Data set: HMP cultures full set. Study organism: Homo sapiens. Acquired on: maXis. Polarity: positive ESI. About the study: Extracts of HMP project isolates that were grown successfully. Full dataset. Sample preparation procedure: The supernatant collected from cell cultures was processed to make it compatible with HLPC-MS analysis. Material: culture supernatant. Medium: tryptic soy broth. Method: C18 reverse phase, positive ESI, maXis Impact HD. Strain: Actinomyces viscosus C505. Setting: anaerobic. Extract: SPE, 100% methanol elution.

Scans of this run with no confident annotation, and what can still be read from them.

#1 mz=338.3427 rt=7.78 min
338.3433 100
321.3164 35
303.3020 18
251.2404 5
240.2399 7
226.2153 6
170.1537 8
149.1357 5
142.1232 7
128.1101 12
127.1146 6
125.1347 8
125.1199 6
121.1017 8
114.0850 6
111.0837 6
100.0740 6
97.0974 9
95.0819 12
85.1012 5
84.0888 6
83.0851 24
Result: Probably FA 22:1 amide, C22H43NO, as [M+H]+.

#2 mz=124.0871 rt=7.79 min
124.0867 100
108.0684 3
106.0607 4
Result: C6H10N3+; most likely C6H9N3 as [M+H]+. No structure assigned.

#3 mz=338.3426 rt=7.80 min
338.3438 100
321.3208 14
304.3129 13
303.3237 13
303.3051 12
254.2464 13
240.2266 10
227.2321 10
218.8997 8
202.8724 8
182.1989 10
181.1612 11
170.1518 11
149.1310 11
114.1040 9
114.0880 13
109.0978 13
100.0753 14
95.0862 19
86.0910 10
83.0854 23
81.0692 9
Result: Tentative composition C22H44NO+.
